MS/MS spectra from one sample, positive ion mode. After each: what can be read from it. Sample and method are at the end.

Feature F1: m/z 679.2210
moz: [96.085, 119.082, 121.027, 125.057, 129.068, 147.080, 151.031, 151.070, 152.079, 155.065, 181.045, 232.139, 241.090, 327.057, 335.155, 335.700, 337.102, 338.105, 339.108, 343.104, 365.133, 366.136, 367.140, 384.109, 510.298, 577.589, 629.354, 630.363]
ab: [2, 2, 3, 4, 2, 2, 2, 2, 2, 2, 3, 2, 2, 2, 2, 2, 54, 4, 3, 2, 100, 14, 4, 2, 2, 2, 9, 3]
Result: Tentative composition C30H40NaO16+. This ion alone may not settle the call. RT 3.1 min.
Annotated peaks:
  125.057 C5H10NaO2+

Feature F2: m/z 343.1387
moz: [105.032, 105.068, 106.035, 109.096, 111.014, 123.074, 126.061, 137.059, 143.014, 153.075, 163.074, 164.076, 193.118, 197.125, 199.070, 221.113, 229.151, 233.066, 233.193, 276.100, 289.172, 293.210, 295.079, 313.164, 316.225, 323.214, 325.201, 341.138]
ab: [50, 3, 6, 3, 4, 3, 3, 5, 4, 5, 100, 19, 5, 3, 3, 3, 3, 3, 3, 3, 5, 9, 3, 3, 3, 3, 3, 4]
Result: Tentative composition C16H23O8+. RT 4.4 min.
Ranked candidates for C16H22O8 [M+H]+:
  10% O=C(OCCCOC1OC(CO)C(O)C(O)C1O)c1ccccc1 (in silico)
  90% something else
Annotated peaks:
  105.032 C7H5O+
  137.059 C8H9O2+
  153.075 C5H13O5+
  163.074 C10H11O2+

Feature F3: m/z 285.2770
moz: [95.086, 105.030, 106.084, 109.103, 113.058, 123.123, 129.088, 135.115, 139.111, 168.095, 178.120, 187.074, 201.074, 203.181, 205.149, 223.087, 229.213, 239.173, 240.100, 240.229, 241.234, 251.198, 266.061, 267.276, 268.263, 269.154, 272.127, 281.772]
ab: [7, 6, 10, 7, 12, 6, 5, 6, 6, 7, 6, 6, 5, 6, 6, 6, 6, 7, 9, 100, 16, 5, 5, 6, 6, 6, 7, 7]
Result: Tentative composition C18H37O2+. This scan alone may not settle the call. RT 4.6 min.

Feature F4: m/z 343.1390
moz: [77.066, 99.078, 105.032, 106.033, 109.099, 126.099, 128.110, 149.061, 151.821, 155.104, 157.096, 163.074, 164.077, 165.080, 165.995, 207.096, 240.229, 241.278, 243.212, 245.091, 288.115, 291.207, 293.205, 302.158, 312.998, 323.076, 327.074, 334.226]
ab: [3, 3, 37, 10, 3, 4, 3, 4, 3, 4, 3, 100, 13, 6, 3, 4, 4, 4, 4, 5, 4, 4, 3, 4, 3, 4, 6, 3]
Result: Tentative composition C16H23O8+. This ion alone may not settle the call. RT 5.3 min.
Annotated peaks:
  105.032 C7H5O+
  163.074 C10H11O2+

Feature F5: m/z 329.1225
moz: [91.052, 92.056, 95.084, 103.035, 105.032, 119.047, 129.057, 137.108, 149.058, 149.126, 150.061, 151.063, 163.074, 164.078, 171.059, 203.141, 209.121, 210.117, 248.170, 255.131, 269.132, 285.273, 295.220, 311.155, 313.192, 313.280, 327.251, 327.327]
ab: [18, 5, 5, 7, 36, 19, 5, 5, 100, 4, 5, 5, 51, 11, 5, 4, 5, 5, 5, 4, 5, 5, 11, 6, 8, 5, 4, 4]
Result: Tentative composition C16H17N4O4+. This scan alone may not settle the call. RT 5.7 min.
Annotated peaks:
  95.084 C7H11+
  105.032 C7H5O+
  137.108 C8H13N2+
  149.058 C9H9O2+
  163.074 C10H11O2+

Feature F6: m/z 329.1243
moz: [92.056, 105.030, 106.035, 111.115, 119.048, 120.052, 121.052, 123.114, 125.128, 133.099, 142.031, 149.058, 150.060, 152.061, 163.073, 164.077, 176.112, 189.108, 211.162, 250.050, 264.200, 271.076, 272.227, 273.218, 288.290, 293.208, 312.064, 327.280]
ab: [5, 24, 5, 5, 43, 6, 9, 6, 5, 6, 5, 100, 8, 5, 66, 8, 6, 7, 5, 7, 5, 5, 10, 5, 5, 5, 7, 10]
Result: C16H17N4O4+; most likely C16H16N4O4 as [M+H]+. No structure assigned. RT 5.7 min.
Annotated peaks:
  105.030 C2H5N2O3+
  119.048 C8H7O+
  133.099 C10H13+
  149.058 C9H9O2+
  163.073 C10H11O2+
  250.050 C15H8NO3+ loss of CH9N3O

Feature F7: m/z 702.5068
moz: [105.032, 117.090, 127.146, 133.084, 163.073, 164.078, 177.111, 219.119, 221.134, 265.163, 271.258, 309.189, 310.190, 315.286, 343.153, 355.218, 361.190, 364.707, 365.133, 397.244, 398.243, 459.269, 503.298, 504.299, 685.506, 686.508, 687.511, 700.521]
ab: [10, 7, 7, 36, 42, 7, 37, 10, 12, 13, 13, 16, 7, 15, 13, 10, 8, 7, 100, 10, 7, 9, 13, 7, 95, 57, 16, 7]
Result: Tentative composition C38H73NO8P+. This spectrum alone may not be enough to confirm it. RT 6.6 min.
Annotated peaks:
  105.032 C7H5O+
  117.090 C6H13O2+
  127.146 C9H19+
  163.073 C10H11O2+
  221.134 C17H17+
  315.286 C19H39O3+
  398.243 C21H37NO4P+

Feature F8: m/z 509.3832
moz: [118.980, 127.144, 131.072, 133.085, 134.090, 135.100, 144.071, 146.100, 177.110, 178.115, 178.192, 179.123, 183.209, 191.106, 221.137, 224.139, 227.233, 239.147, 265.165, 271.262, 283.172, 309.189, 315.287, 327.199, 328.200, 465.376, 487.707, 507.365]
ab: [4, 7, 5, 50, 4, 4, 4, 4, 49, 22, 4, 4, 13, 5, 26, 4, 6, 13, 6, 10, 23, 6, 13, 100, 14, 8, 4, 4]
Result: Tentative composition C30H53O6+. This scan alone may not settle the call. RT 6.8 min.
Annotated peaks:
  135.100 C6H15O3+
  183.209 C13H27+
  191.106 C12H15O2+
  239.147 C10H23O6+
  265.165 C12H25O6+
  271.262 C17H35O2+
  315.287 C19H39O3+

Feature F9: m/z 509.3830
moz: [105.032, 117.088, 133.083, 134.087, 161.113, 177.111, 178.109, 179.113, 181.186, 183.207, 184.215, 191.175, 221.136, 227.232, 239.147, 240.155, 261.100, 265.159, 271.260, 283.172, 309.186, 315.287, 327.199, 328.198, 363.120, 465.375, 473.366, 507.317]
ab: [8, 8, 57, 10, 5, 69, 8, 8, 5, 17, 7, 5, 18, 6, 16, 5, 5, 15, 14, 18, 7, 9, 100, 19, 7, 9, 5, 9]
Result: Tentative composition C30H53O6+. This scan alone may not settle the call. RT 6.8 min.
Annotated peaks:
  105.032 C7H5O+
  239.147 C10H23O6+
  265.159 C19H21O+
  271.260 C17H35O2+
  315.287 C19H39O3+

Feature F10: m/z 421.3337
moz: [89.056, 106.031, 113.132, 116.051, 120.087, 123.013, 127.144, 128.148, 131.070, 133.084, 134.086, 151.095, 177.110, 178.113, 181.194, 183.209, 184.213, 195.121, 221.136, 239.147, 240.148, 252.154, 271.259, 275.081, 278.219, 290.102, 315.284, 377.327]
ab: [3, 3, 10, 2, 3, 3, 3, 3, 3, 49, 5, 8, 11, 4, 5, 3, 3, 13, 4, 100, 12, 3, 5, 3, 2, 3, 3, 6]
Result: Tentative composition C26H45O4+. This scan alone may not settle the call. Some main peaks are unassigned, so the spectrum may be mixed. RT 6.8 min.

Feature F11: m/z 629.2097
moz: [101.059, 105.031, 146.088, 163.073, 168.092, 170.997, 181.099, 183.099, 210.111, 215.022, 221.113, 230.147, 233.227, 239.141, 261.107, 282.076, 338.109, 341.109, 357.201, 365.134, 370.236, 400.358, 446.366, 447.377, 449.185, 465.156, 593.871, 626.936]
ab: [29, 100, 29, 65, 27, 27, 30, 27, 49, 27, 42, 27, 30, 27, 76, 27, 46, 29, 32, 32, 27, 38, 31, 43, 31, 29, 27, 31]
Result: Tentative composition C26H38NaO16+. This ion alone may not settle the call. RT 6.9 min.
Annotated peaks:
  101.059 C5H9O2+
  221.113 C11H18NaO3+
  233.227 C17H29+
  261.107 C13H18NaO4+
  341.109 C12H21O11+
  449.185 C16H33O14+

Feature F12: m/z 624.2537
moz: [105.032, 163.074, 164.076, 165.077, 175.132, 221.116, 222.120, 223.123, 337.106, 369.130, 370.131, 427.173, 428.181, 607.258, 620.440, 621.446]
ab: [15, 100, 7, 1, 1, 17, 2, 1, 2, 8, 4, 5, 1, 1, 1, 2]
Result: Tentative composition C26H42NO16+. This scan alone may not settle the call. RT 7.0 min.
Annotated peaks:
  105.032 C7H5O+
  163.074 C10H11O2+
  221.116 C13H17O3+
  427.173 C24H27O7+

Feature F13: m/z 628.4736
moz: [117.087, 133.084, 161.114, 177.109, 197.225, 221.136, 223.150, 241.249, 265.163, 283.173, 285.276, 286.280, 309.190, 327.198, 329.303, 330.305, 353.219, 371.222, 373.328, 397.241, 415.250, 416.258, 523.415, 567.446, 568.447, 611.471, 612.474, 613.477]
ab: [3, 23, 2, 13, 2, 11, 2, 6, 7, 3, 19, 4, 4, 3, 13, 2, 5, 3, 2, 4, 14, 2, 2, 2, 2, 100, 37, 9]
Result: Tentatively Squalamine, CC(C)C(CCC(C)C1CCC2C3C(O)CC4CC(NCCCNCCCCN)CCC4(C)C3CCC12C)OS(=O)(=O)O or a related isomer (C34H65N3O5S, [M+H]+). RT 7.3 min.
Ranked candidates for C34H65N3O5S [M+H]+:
  37% Squalamine, CC(C)C(CCC(C)C1CCC2C3C(O)CC4CC(NCCCNCCCCN)CCC4(C)C3CCC12C)OS(=O)(=O)O
  63% something else
Annotated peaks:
  241.249 C16H33O+
  265.163 C16H25OS+
  285.276 C18H37O2+
  309.190 C18H29O2S+
  329.303 C20H41O3+
  397.241 C22H37O4S+
  415.250 C22H39O5S+

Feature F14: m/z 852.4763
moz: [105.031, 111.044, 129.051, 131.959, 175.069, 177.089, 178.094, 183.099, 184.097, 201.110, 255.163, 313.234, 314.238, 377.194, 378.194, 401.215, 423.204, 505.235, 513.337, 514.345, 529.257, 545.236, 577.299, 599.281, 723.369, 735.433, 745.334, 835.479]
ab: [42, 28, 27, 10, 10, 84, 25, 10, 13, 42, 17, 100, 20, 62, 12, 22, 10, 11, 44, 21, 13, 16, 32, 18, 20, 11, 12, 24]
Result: Tentative composition C44H70NO15+. RT 8.3 min.
Annotated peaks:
  105.031 C7H5O+
  111.044 C6H7O2+
  177.089 C11H13O2+
  183.099 C10H15O3+
  184.097 C9H14NO3+
  201.110 C10H17O4+
  313.234 C18H33O4+
  377.194 C21H29O6+
  401.215 C20H33O8+
  513.337 C28H49O8+
  514.345 C31H48NO5+
  529.257 C26H41O11+
  599.281 C26H47O15+
  723.369 C41H55O11+
  735.433 C40H63O12+

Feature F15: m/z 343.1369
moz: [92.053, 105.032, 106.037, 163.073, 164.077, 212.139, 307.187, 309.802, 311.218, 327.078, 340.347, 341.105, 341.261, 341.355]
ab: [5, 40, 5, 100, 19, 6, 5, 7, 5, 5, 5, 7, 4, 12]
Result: Tentative composition C16H23O8+. This scan alone may not settle the call. RT 8.6 min.
Annotated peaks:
  105.032 C7H5O+
  163.073 C10H11O2+

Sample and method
Source: Homo sapiens
Acquired on: maXis
Preparation in this study: Skin swab extracts analysed by LC-MS/MS on a Bruker maXis qTOF; reference samples (standards, microbial cultures) run in the same way.
Material: skin swab
Study: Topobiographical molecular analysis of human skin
